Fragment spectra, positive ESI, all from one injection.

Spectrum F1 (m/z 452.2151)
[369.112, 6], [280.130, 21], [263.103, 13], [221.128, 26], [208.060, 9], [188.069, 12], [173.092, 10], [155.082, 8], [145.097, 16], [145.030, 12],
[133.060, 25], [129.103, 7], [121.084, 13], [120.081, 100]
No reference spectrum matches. Formula candidates: C25H30N3O5+ 0.11. Observed at 0.8 min.

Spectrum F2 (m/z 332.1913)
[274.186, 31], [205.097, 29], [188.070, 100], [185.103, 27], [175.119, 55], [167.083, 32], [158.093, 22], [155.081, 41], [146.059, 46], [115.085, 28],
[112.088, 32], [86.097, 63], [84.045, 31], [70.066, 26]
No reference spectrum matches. No confident formula. By mass alone: 115.085 C5H11N2O+, 86.097 C5H12N+, 84.045 C4H6NO+, 70.066 C4H8N+. Possible markers: 86.097 (leucine or isoleucine immonium), 84.045 (glutamate or glutamine fragment), 70.066 (proline immonium). Observed at 0.8 min.

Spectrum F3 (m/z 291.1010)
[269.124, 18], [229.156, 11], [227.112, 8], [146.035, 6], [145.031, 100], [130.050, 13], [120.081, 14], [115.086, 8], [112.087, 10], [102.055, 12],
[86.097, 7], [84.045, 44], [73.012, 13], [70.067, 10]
[M+H]+ of C11H18N2O5S; probably Glutamyl-S-allylcysteine, C=CCSCC(NC(=O)CCC(N)C(=O)O)C(=O)O or a near isomer. Likely class: Carboxylic acids and derivatives. Observed at 0.9 min.
Candidates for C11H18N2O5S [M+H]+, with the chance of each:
- Glutamyl-S-allylcysteine, C=CCSCC(NC(=O)CCC(N)C(=O)O)C(=O)O (0.45)
- CC=CSCC(NC(=O)CCC(N)C(=O)O)C(=O)O (0.28)
- not listed (0.27)

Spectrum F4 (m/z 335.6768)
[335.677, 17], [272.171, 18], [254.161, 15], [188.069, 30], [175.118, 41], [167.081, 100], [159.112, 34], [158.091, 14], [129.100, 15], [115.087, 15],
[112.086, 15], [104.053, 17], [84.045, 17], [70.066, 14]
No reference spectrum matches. No confident formula. By mass alone: 115.087 C5H11N2O+, 84.045 C4H6NO+, 70.066 C4H8N+. Possible markers: 84.045 (glutamate or glutamine fragment). Observed at 0.9 min.

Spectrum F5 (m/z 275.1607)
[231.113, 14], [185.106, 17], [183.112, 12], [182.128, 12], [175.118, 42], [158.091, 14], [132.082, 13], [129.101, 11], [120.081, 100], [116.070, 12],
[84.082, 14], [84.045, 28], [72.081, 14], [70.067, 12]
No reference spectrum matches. Formula candidates: C12H23N2O5+ 0.10. Neutral losses: C8H13NO5 to 72.081. By mass alone: 116.070 C5H10NO2+, 84.082 C5H10N+, 84.045 C4H6NO+, 72.081 C4H10N+, 70.067 C4H8N+. Possible markers: 84.045 (glutamate or glutamine fragment). Observed at 0.9 min.

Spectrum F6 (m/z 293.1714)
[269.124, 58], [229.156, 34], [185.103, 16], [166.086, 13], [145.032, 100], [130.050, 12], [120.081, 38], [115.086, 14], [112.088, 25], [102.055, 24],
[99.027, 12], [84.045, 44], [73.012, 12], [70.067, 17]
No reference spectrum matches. No confident formula. Neutral losses: CH2O2 + H2O to 229.156. By mass alone: 115.086 C5H11N2O+, 102.055 C4H8NO2+, 84.045 C4H6NO+, 70.067 C4H8N+. Possible markers: 84.045 (glutamate or glutamine fragment), 70.067 (proline immonium). Observed at 0.9 min.

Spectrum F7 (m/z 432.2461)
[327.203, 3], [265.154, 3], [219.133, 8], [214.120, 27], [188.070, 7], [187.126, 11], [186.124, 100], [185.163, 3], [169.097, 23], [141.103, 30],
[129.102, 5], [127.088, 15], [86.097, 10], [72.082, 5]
C18H34N5O7+; most likely C18H33N5O7 as [M+H]+. No structure assigned. Observed at 1.0 min.
Candidates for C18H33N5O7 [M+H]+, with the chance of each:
- CC(C)CC(NC(=O)C(NC(=O)C(N)CC(N)=O)C(C)C)C(=O)NC(CO)C(=O)O (in silico) (0.12)
- not listed (0.88)

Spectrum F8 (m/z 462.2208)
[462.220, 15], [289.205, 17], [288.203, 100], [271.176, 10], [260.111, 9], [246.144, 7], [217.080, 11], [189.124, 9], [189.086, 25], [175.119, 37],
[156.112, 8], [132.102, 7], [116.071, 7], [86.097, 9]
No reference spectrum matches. Formula candidates: C23H32N3O7+ 0.08. By mass alone: 116.071 C5H10NO2+, 86.097 C5H12N+. Observed at 1.0 min.

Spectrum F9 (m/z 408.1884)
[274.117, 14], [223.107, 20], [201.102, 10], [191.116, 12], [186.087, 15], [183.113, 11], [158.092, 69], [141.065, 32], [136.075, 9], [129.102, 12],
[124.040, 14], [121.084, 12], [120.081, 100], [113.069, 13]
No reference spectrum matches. Formula candidates: C23H26N3O4+ 0.11. Observed at 1.1 min.

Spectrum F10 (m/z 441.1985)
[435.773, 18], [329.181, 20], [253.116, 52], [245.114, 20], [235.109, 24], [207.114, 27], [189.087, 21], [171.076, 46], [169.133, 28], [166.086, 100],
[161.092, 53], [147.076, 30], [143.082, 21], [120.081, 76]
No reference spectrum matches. No confident formula. Observed at 1.1 min.

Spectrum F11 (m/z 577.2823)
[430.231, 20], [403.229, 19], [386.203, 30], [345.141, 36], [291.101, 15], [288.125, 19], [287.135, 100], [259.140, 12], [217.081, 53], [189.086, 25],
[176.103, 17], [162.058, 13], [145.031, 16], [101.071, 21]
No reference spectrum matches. Formula candidates: C32H41N4O4S+ 0.10. By mass alone: 101.071 C4H9N2O+. Observed at 1.1 min.

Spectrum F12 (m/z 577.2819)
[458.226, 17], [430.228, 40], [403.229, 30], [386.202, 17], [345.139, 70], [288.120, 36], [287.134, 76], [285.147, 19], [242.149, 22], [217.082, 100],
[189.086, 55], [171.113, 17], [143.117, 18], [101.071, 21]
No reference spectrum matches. No confident formula. By mass alone: 101.071 C4H9N2O+. Observed at 1.2 min.

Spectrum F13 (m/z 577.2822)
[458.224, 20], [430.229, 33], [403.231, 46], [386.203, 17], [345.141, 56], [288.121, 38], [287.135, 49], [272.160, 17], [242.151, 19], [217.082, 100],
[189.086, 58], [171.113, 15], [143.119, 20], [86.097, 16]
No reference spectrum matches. No confident formula. By mass alone: 86.097 C5H12N+. Possible markers: 86.097 (leucine or isoleucine immonium). Observed at 1.2 min.

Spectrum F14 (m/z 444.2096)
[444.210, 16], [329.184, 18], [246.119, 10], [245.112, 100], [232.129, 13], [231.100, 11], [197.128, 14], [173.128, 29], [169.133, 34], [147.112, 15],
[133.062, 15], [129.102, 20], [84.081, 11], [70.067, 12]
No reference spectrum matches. No confident formula. By mass alone: 84.081 C5H10N+. Observed at 1.3 min.

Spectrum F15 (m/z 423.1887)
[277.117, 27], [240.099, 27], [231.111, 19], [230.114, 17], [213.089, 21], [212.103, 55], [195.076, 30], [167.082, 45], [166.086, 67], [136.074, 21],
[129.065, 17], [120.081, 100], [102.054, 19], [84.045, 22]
Tentative composition C19H27N4O7+. This ion alone may not settle the call. Observed at 1.4 min.

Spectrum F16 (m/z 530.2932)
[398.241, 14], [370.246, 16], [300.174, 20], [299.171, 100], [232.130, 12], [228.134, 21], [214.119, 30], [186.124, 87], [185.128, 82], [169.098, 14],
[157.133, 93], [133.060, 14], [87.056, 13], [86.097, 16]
C22H40N7O8+; most likely C22H39N7O8 as [M+H]+. No structure assigned. A better scan would help confirm this. Observed at 1.4 min.
Candidates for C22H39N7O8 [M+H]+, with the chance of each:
- CCC(C)C(N)C(=O)NCC(=O)NC(C(=O)NC(CC(N)=O)C(=O)NC(CCC(N)=O)C(=O)O)C(C)C (0.10)
- not listed (0.90)

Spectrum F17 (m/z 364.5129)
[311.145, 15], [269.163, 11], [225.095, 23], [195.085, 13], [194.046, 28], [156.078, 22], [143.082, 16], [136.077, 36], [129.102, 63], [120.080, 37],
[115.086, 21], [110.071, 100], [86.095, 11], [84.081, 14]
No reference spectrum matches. No confident formula. By mass alone: 115.086 C5H11N2O+, 86.095 C5H12N+, 84.081 C5H10N+. Observed at 1.4 min.

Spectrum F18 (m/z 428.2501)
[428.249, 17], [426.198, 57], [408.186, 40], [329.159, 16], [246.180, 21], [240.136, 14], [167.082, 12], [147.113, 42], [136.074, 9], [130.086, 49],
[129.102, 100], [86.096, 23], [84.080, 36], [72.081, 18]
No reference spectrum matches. No confident formula. By mass alone: 86.096 C5H12N+, 84.080 C5H10N+, 72.081 C4H10N+. Possible markers: 86.096 (leucine or isoleucine immonium), 84.080 (lysine or pipecolate immonium). Observed at 1.6 min.

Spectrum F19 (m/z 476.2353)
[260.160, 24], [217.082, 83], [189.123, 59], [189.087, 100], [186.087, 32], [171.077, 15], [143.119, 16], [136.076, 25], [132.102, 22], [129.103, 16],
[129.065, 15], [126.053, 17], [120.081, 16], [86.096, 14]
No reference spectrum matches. No confident formula. By mass alone: 86.096 C5H12N+. Observed at 1.6 min.

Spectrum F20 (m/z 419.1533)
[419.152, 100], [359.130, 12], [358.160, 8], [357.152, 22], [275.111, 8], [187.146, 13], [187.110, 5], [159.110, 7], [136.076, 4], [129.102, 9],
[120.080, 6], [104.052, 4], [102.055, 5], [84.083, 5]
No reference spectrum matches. No confident formula. Neutral losses: C2H4O2 to 359.130. By mass alone: 102.055 C4H8NO2+. Observed at 1.7 min.

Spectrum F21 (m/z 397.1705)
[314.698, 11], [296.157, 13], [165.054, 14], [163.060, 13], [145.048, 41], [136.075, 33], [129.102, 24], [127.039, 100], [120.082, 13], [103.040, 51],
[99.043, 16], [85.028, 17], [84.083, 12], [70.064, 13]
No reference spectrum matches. No confident formula. By mass alone: 70.064 C4H8N+. Observed at 1.7 min.

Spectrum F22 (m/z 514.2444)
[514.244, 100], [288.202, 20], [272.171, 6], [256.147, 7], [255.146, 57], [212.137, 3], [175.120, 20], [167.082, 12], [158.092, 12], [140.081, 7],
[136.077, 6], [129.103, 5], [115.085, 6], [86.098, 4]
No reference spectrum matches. No confident formula. By mass alone: 115.085 C5H11N2O+, 86.098 C5H12N+. Observed at 1.9 min.

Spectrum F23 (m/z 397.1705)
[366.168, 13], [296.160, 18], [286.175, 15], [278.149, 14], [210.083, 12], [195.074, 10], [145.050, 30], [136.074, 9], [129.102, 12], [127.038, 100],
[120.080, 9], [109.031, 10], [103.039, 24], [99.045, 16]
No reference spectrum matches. No confident formula. Observed at 1.9 min.

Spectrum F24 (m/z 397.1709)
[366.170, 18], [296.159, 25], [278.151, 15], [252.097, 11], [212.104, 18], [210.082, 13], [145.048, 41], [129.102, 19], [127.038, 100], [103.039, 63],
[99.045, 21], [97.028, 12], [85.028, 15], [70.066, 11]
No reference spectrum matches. No confident formula. By mass alone: 70.066 C4H8N+. Observed at 1.9 min.

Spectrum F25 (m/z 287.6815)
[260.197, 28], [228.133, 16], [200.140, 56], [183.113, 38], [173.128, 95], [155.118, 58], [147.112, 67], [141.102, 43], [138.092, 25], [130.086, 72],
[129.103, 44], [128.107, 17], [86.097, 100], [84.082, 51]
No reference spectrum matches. No confident formula. By mass alone: 86.097 C5H12N+, 84.082 C5H10N+. Possible markers: 86.097 (leucine or isoleucine immonium), 84.082 (lysine or pipecolate immonium). Observed at 2.0 min.

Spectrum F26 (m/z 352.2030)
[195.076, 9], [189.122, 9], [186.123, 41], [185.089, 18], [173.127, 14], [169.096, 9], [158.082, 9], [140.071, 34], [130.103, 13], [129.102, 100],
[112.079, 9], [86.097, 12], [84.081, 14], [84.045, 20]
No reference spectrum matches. No confident formula. By mass alone: 86.097 C5H12N+, 84.081 C5H10N+, 84.045 C4H6NO+. Possible markers: 84.045 (glutamate or glutamine fragment). Observed at 2.0 min.

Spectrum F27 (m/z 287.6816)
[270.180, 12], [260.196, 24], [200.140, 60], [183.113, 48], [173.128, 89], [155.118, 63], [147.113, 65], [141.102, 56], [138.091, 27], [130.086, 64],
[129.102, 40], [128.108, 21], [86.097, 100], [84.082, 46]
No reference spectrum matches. No confident formula. By mass alone: 86.097 C5H12N+, 84.082 C5H10N+. Possible markers: 86.097 (leucine or isoleucine immonium), 84.082 (lysine or pipecolate immonium). Observed at 2.1 min.

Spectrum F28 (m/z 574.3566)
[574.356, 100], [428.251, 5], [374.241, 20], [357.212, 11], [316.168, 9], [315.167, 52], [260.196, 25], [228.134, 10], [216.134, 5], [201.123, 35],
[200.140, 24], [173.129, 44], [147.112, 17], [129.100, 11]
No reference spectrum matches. Formula candidates: C35H48N3O4+ 0.14. Observed at 2.1 min.

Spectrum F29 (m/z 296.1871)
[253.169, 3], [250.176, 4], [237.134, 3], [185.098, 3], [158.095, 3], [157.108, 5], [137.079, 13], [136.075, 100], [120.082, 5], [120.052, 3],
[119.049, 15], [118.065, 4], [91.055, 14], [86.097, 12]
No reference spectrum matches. Formula candidates: C16H26NO4+ 0.22; C13H30NO4S+ 0.19. By mass alone: 86.097 C5H12N+. Observed at 2.1 min.

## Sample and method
Source given for the study: food metagenome
MS platform: maXis
Method: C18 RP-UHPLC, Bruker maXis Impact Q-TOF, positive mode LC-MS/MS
Material: food and beverage
Extract: ethanol
Project: Global Foodomics dataset 3500
Tags: food
MassIVE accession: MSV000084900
